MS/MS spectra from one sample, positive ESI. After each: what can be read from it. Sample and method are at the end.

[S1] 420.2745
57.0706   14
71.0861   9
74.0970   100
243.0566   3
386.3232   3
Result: Ion formula probably C24H38NO5+. This scan alone may not settle the call. Elutes at 536 s.
Annotated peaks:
57.0706 = C4H9+
71.0861 = C5H11+
74.0970 = C4H12N+

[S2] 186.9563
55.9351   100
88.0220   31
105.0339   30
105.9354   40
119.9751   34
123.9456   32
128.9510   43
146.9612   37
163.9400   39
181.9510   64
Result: Likely inorganic or metal-containing ion. Elutes at 526 s.

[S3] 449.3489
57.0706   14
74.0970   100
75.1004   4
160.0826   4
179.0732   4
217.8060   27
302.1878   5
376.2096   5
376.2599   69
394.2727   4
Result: Fragments with one fitting formula: 74.0970 C4H12N+. Candidate ion formulas, none certain: C25H45N4O3+, score 0.24. Elutes at 538 s.

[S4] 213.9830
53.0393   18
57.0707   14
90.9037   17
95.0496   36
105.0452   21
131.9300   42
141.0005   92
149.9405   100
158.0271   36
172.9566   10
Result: Likely inorganic or metal-containing ion. This scan alone may not settle the call. Elutes at 540 s.

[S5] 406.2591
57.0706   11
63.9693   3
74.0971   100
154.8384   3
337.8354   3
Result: Ion formula probably C23H36NO5+. Elutes at 520 s.
Annotated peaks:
57.0706 = C4H9+
74.0971 = C4H12N+

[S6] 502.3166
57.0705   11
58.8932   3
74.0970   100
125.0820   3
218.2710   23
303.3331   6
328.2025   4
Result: Fragments with one fitting formula: 74.0970 C4H12N+, 57.0705 C4H9+. Candidate ion formulas, none certain: C29H44NO6+, score 0.45. Elutes at 543 s.

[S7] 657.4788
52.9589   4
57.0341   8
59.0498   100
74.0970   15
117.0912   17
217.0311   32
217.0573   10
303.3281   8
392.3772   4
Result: Likely PPG (11), CC(O)COC(C)COC(C)COC(C)COC(C)COC(C)COC(C)COC(C)COC(C)COC(C)COC(C)CO (C33H68O12, [M+H]+). Likely class: Organooxygen compounds. This scan alone may not settle the call. Elutes at 536 s.
Annotated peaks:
57.0341 = C3H5O+
59.0498 = C3H7O+
117.0912 = C6H13O2+
Possible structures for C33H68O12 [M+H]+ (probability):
0.86 PPG (11), CC(O)COC(C)COC(C)COC(C)COC(C)COC(C)COC(C)COC(C)COC(C)COC(C)COC(C)CO
0.14 something else

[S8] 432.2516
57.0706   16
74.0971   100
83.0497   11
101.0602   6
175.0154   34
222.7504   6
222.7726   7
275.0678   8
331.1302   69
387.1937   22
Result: Mass differences fit C2H7N to 387.1937. Fragments with one fitting formula: 101.0602 C5H9O2+, 83.0497 C5H7O+, 74.0971 C4H12N+. Elutes at 544 s.

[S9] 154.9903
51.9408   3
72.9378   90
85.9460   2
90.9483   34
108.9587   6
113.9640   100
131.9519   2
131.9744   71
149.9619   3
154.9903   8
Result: Likely inorganic or metal-containing ion. Elutes at 531 s.

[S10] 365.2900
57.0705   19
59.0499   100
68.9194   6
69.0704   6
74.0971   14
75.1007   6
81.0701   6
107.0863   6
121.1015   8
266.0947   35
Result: Ion C19H41O6+, likely [M+H]+ of C19H40O6; structure open. Likely class: Organooxygen compounds. Elutes at 543 s.
Annotated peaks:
57.0705 = C4H9+
59.0499 = C3H7O+
69.0704 = C5H9+
81.0701 = C6H9+
107.0863 = C8H11+
121.1015 = C9H13+
Possible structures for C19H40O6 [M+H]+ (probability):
0.18 5,8,11,14-tetramethyl-4,7,10,13,16-pentaoxaicosan-2-ol, CCCCOCC(C)OCC(C)OCC(C)OCC(C)OCC(C)O
0.08 CCCCOC(C)COC(C)COC(C)COC(C)COC(C)CO
0.74 something else

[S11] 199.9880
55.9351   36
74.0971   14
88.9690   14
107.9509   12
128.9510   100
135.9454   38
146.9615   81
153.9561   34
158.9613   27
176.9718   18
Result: Likely inorganic or metal-containing ion. Elutes at 523 s.

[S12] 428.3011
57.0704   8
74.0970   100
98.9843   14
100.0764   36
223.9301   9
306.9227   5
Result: Ion formula probably C23H42NO6+. This scan alone may not settle the call. Elutes at 530 s.
Annotated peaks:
57.0704 = C4H9+
74.0970 = C4H12N+
100.0764 = C5H10NO+

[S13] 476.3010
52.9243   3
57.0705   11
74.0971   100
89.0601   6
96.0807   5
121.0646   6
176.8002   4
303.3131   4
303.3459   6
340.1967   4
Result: Ion formula probably C27H42NO6+. This scan alone may not settle the call. Elutes at 540 s.
Annotated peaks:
57.0705 = C4H9+
121.0646 = C8H9O+

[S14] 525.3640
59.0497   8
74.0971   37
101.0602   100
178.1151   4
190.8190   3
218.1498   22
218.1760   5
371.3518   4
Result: Fragments with one fitting formula: 101.0602 C5H9O2+, 74.0971 C4H12N+, 59.0497 C3H7O+. Elutes at 518 s.

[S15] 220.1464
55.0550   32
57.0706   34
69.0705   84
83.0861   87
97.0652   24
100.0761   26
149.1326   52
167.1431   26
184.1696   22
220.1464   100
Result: Mass differences fit HCl to 184.1696. Fragments with one fitting formula: 167.1431 C11H19O+, 149.1326 C11H17+, 100.0761 C5H10NO+, 97.0652 C6H9O+, 83.0861 C6H11+, 69.0705 C5H9+. Elutes at 525 s.

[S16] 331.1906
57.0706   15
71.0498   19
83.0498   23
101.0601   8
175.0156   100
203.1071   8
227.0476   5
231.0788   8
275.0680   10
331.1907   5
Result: Ion formula probably C20H27O4+. Some main peaks are unassigned, so the spectrum may be mixed. Elutes at 544 s.

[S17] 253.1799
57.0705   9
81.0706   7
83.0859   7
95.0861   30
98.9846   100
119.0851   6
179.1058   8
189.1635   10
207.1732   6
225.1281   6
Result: Ion C15H25O3+, likely [M+H]+ of C15H24O3; structure open. Some main peaks are unassigned, so the spectrum may be mixed. Elutes at 534 s.

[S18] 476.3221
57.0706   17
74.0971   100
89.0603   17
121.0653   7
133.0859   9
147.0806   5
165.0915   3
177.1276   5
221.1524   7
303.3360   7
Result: Candidate ion formulas, none certain: C24H46NO8+, score 0.76. Under C24H46NO8+: assigned ions: 177.1276 C12H17O+, 147.0806 C10H11O+, 133.0859 C6H13O3+, 121.0653 C8H9O+, 89.0603 C4H9O2+, 57.0706 C4H9+. Elutes at 519 s.

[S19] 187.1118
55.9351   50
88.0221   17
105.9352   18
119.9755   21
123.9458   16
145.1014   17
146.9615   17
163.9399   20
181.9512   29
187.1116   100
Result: Ion formula C13H15O+; adduct and structure open. Another ion of the same compound would help confirm this. Some main peaks are unassigned, so the spectrum may be mixed. Elutes at 534 s.

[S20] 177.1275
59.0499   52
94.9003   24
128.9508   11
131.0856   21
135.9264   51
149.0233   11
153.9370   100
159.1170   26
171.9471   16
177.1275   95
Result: Ion formula C12H17O+; adduct and structure open. Some main peaks are unassigned, so the spectrum may be mixed. Elutes at 542 s.

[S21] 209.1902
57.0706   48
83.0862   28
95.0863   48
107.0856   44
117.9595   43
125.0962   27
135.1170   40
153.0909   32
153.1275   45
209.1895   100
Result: Ion C14H25O+, likely [M+H]+ of C14H24O; structure open. Elutes at 522 s.
Annotated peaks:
57.0706 = C4H9+
83.0862 = C6H11+
95.0863 = C7H11+
107.0856 = C8H11+
125.0962 = C8H13O+ loss of C6H12
135.1170 = C10H15+ loss of C4H10O
153.1275 = C10H17O+ loss of C4H8
209.1895 = C14H25O+ precursor

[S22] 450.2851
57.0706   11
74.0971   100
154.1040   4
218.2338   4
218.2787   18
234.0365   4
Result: Ion formula probably C25H40NO6+. This scan alone may not settle the call. Elutes at 525 s.
Annotated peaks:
57.0706 = C4H9+
74.0971 = C4H12N+

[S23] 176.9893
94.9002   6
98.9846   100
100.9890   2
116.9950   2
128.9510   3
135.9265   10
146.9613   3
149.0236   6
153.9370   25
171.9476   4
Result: Likely inorganic or metal-containing ion. Elutes at 525 s.

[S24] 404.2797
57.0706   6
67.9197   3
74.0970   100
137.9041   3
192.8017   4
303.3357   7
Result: Ion formula probably C24H38NO4+. Another ion of the same compound would help confirm this. Elutes at 533 s.
Annotated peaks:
57.0706 = C4H9+
74.0970 = C4H12N+

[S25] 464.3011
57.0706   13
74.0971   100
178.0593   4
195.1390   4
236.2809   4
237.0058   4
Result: Ion formula probably C26H42NO6+. This scan alone may not settle the call. Elutes at 541 s.
Annotated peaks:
57.0706 = C4H9+

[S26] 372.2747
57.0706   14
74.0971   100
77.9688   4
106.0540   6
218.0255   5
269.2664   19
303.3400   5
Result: Ion formula probably C20H38NO5+. Elutes at 540 s.
Annotated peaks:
57.0706 = C4H9+
74.0971 = C4H12N+

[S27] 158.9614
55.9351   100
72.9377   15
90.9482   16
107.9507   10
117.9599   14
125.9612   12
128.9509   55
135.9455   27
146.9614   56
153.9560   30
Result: Likely inorganic or metal-containing ion. Elutes at 530 s.

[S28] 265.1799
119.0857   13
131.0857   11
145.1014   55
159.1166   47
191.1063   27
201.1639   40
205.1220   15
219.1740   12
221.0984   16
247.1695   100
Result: Ion C16H25O3+, likely [M+H]+ of C16H24O3; structure open. Elutes at 536 s.
Annotated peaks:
119.0857 = C9H11+
131.0857 = C10H11+
145.1014 = C11H13+
159.1166 = C12H15+
191.1063 = C12H15O2+ loss of C4H10O
201.1639 = C15H21+ loss of CH2O2 + H2O
205.1220 = C13H17O2+ loss of C3H8O
247.1695 = C16H23O2+ loss of H2O

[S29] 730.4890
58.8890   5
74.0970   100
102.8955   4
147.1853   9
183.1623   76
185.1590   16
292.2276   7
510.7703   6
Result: Fragments with one fitting formula: 74.0970 C4H12N+. Candidate ion formulas, none certain: C42H68NO9+, score 0.43. Elutes at 528 s.

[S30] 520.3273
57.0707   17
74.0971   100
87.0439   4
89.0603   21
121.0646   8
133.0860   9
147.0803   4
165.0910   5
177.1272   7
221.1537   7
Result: Fragments with one fitting formula: 133.0860 C6H13O3+, 89.0603 C4H9O2+, 74.0971 C4H12N+. Possible markers: 89.0603 (polyethylene glycol unit). Elutes at 519 s.

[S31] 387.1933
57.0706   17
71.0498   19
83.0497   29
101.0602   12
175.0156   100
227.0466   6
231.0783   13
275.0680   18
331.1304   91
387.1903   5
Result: Ion formula probably C21H27N2O5+. Elutes at 545 s.
Annotated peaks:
57.0706 = C4H9+
71.0498 = C4H7O+
83.0497 = C5H7O+
101.0602 = C5H9O2+
227.0466 = C12H7N2O3+
275.0680 = C13H11N2O5+
331.1304 = C17H19N2O5+ loss of C4H8
387.1903 = C21H27N2O5+ precursor

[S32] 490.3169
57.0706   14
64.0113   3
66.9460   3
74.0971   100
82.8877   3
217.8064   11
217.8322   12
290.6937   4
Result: Ion formula probably C28H44NO6+. This scan alone may not settle the call. Elutes at 544 s.
Annotated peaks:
57.0706 = C4H9+
74.0971 = C4H12N+

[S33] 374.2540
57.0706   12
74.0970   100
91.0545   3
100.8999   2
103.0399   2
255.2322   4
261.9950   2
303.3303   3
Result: Ion formula probably C19H36NO6+. Elutes at 522 s.
Annotated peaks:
57.0706 = C4H9+
74.0970 = C4H12N+
255.2322 = C16H31O2+

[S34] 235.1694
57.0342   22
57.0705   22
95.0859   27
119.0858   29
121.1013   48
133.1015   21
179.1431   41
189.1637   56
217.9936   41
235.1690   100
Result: Ion C15H23O2+, likely [M+H]+ of C15H22O2; structure open. Elutes at 530 s.
Annotated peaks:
57.0342 = C3H5O+
57.0705 = C4H9+
95.0859 = C7H11+
119.0858 = C9H11+
121.1013 = C9H13+
133.1015 = C10H13+
179.1431 = C12H19O+ loss of C3H4O
189.1637 = C14H21+ loss of CH2O2
235.1690 = C15H23O2+ precursor

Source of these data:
Source given for the study: environmental samples
Instrument: Q Exactive
Study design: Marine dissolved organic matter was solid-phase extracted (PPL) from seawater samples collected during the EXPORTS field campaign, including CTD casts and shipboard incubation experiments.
Sample: method: LC-MS/MS positive mode, Q Exactive; setting: shipboard incubation experiment; material: seawater dissolved organic matter (PPL extract)
Study: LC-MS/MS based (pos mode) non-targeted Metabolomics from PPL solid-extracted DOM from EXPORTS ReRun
